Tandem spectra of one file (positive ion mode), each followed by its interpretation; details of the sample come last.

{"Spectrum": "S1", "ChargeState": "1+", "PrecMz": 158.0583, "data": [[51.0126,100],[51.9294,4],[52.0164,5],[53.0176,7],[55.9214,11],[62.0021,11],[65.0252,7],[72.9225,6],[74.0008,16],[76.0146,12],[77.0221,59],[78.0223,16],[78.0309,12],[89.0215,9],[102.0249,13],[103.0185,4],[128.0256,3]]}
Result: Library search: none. No confident formula. Retention 0.8 min.

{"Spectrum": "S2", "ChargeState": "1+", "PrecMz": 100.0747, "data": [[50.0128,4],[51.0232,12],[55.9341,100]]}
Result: The ion is C5H10NO+. This scan alone may not settle the call. Some main peaks are unassigned, so the spectrum may be mixed. Retention 0.7 min.

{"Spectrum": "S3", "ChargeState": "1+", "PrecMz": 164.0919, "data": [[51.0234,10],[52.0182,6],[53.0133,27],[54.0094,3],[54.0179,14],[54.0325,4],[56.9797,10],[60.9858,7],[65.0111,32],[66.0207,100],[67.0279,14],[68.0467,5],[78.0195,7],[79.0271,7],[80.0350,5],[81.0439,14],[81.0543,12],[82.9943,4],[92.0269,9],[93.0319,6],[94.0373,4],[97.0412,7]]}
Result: [M+H]+ of C7H9N5; best candidate, uncertain: 6-dimethylaminopurine, CN(C)c1ncnc2nc[nH]c12. (p = 0.54). Retention 0.6 min.
Candidates for C7H9N5 [M+H]+, with the chance of each: 54% 6-dimethylaminopurine, CN(C)c1ncnc2nc[nH]c12 | 46% not listed
Peaks: 51.0234: C4H3+ | 52.0182: C3H2N+ | 53.0133: C2HN2+ | 54.0325: C3H4N+ | 67.0279: C3H3N2+ (C4H7N3 lost) | 81.0439: C4H5N2+ (C3H5N3 lost)

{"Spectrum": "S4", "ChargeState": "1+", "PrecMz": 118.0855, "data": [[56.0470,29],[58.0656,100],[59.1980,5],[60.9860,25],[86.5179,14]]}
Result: The ion is C5H12NO2+. (p = 0.99). Retention 0.6 min.
Peaks: 58.0656: C3H8N+ (C2H4O2 lost)

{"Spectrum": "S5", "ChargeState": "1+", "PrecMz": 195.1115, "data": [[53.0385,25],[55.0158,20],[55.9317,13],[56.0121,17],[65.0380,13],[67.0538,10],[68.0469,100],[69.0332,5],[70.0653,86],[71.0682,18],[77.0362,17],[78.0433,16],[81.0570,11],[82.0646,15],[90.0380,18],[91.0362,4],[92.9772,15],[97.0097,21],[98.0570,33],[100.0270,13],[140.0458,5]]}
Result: The ion is C10H15N2O2+. This scan alone may not settle the call. Some main peaks are unassigned, so the spectrum may be mixed. Retention 0.8 min.

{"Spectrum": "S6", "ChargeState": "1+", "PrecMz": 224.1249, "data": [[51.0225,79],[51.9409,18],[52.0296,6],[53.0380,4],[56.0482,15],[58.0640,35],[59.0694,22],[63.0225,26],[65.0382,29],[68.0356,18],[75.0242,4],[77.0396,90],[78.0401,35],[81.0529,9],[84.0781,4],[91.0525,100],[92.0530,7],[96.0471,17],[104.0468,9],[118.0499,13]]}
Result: Best ion formula, uncertain: C12H18NO3+. This scan alone may not settle the call. (p = 0.87). Retention 0.7 min.
Peaks: 51.0225: C4H3+ | 56.0482: C3H6N+ | 58.0640: C3H8N+ | 63.0225: C5H3+ | 65.0382: C5H5+ | 77.0396: C6H5+ | 91.0525: C7H7+ | 118.0499: C4H8NO3+

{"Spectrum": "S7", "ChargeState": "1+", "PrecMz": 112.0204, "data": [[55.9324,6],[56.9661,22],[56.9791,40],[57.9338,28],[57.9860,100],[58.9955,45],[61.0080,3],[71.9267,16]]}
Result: Reads as inorganic or metal-containing ion. This scan alone may not settle the call. (p = 0.77). Retention 0.8 min.

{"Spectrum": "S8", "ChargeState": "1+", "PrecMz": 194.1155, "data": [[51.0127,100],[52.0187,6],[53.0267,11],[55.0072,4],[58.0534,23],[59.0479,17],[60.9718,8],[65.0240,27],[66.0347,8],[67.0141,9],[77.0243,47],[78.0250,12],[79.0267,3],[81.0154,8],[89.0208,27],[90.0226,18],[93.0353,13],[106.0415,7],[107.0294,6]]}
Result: The ion is C11H16NO2+. This scan alone may not settle the call. Some main peaks are unassigned, so the spectrum may be mixed. Retention 0.8 min.

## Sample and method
Organism: Antarctic bacteria
Mass spectrometer: Agilent QTOF
Medium: M1
Title: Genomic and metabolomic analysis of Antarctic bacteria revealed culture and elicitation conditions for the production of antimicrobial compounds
Tags: Metabolome, Antarctic, Bacteria
